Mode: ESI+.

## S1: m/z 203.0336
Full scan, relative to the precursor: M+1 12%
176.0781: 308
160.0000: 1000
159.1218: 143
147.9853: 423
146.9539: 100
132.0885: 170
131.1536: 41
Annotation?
The ion is C11H7O4+. A better scan would help confirm this. Much of the strong signal is not assigned to this ion. Eluted at 5212 s. Energy setting: 35.

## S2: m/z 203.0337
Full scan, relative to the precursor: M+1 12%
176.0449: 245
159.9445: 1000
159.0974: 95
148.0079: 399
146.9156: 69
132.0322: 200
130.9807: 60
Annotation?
The ion is C11H7O4+. A better scan would help confirm this. Much of the strong signal is not assigned to this ion. Eluted at 5216 s. Energy setting: 35.

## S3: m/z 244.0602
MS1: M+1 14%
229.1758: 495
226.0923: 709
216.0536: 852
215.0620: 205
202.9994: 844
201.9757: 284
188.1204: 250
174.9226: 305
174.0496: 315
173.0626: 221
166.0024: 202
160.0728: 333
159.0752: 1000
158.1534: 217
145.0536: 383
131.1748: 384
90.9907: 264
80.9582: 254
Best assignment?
The ion is C13H10NO4+. This ion alone may not settle the call. Much of the strong signal is not assigned to this ion. Eluted at 5228 s. Energy setting: 35.

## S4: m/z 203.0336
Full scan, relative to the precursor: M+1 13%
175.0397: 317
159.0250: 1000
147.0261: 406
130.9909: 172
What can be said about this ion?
The ion is C11H7O4+. A better scan would help confirm this. Much of the strong signal is not assigned to this ion. Eluted at 5231 s. Energy setting: 35.

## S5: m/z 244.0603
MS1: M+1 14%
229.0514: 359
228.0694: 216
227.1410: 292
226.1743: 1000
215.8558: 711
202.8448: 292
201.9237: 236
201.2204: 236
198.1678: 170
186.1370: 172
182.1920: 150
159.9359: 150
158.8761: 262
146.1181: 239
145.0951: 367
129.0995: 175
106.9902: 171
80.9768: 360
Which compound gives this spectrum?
Tentative composition C13H10NO4+. This ion alone may not settle the call. Much of the strong signal is not assigned to this ion. Eluted at 5231 s. Energy setting: 35.

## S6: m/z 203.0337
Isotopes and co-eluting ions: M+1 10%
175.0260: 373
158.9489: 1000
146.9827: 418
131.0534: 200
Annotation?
Reads as inorganic or metal-containing ion. Estimated probability 0.80. Eluted at 5234 s. Energy setting: 35.

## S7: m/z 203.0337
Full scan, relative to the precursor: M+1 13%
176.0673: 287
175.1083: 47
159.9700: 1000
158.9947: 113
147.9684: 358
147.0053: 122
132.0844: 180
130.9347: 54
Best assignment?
Reads as inorganic or metal-containing ion. A better scan would help confirm this. Estimated probability 0.78. Eluted at 5239 s. Energy setting: 35.

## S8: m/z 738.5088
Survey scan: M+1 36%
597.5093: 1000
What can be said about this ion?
Candidate ion formulas, none certain: C41H73NO8P+ 0.20. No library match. Eluted at 5245 s. Energy setting: 35.

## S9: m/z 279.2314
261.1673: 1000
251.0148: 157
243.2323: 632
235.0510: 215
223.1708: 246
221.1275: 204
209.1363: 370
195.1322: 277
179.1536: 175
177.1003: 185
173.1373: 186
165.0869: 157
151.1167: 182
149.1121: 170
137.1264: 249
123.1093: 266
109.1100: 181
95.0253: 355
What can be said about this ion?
Tentative composition C18H31O2+. Much of the strong signal is not assigned to this ion. Eluted at 5263 s. Energy setting: 35.

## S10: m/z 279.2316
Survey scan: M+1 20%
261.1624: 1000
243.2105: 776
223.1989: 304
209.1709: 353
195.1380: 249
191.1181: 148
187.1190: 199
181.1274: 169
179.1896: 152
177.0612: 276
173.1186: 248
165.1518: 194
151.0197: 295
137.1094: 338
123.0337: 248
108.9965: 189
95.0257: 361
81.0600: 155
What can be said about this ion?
Tentative composition C18H31O2+. Much of the strong signal is not assigned to this ion. Eluted at 5270 s. Energy setting: 35.

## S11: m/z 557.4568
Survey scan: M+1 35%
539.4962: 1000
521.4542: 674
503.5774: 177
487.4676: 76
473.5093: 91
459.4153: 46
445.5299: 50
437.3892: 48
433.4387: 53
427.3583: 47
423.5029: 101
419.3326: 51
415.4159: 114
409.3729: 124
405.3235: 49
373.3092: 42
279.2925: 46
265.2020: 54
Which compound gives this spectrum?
Tentative composition C36H61O4+. Much of the strong signal is not assigned to this ion. Eluted at 5280 s. Energy setting: 35.

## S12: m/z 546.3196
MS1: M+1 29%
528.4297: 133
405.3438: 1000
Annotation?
Tentative composition C27H49NO8P+. A better scan would help confirm this. Eluted at 5280 s. Energy setting: 35.

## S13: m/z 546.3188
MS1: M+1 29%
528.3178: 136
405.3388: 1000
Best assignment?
Tentative composition C27H49NO8P+. A better scan would help confirm this. Eluted at 5285 s. Energy setting: 35.

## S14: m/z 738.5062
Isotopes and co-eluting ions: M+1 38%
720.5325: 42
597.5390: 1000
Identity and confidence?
Candidate ion formulas, none certain: C41H73NO8P+ 0.58. If right, neutral C41H72NO8P, [M+H]+. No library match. Eluted at 5301 s. Energy setting: 35.

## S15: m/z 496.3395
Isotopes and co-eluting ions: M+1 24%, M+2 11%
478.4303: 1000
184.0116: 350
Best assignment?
Tentative composition C24H51NO7P+. A better scan would help confirm this. Much of the strong signal is not assigned to this ion. Eluted at 5326 s. Energy setting: 35.

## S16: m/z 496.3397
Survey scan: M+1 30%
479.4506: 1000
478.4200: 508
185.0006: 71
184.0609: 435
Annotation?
Tentative composition C24H51NO7P+. A better scan would help confirm this. Much of the strong signal is not assigned to this ion. Eluted at 5331 s. Energy setting: 35.

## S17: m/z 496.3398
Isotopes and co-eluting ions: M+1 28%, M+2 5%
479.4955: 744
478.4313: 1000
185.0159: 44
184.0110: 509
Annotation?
Tentative composition C24H51NO7P+. A better scan would help confirm this. Much of the strong signal is not assigned to this ion. Eluted at 5333 s. Energy setting: 35.

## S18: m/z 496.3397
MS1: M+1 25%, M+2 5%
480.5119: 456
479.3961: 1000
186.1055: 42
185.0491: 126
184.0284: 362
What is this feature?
Tentative composition C24H51NO7P+. A better scan would help confirm this. Much of the strong signal is not assigned to this ion. Eluted at 5339 s. Energy setting: 35.

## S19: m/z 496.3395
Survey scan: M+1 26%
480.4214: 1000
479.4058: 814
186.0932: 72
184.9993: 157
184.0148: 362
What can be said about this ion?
Tentative composition C24H51NO7P+. Much of the strong signal is not assigned to this ion. Eluted at 5344 s. Energy setting: 35.

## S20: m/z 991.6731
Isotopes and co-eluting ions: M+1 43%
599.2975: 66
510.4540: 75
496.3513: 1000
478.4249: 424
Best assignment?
Tentatively the lipid LPC 16:0 (C24H50NO7P, [2M+H]+). This ion alone may not settle the call. Estimated probability 0.52. Eluted at 5344 s. Energy setting: 35.
Peak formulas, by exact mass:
599.2975 = C23H53O13P2+
478.4249 = C30H56NO3+

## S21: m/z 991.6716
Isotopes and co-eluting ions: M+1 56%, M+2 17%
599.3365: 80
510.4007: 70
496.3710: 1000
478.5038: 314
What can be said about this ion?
Tentative composition C48H101N2O14P2+. Estimated probability 0.53. Eluted at 5348 s. Energy setting: 35.

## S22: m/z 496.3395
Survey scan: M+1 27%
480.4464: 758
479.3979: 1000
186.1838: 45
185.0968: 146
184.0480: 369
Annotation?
Tentative composition C24H51NO7P+. A better scan would help confirm this. Much of the strong signal is not assigned to this ion. Eluted at 5348 s. Energy setting: 35.

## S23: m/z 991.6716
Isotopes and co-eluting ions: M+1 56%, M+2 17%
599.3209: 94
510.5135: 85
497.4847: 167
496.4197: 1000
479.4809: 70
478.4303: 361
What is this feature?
Tentatively the lipid LPC 16:0 (C24H50NO7P, [2M+H]+). This ion alone may not settle the call. Estimated probability 0.55. Eluted at 5348 s. Energy setting: 35.
Peak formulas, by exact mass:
479.4809 = C32H63O2+

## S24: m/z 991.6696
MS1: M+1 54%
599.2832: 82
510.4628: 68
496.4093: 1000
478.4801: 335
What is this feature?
Tentatively the lipid LPC 16:0 (C24H50NO7P, [2M+H]+). This ion alone may not settle the call. Estimated probability 0.60. Eluted at 5353 s. Energy setting: 35.

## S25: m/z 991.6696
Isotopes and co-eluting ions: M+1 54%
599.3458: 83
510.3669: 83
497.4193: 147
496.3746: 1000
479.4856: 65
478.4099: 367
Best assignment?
Tentatively the lipid LPC 16:0 (C24H50NO7P, [2M+H]+). This ion alone may not settle the call. Estimated probability 0.65. Eluted at 5353 s. Energy setting: 35.
Peak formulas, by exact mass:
497.4193 = C30H57O5+
496.3746 = C25H55NO6P+
478.4099 = C26H56NO6+

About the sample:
Listed for the study as a whole: Petroselinum crispum, blank sample
Instrument: LTQ-FT (Thermo Fisher Scientific)
This injection: organism: Petroselinum crispum; treatment: cultivation shelf grown; cultivar: Paramount; tissue: shoot
Study: LC-MS analysis of parsley
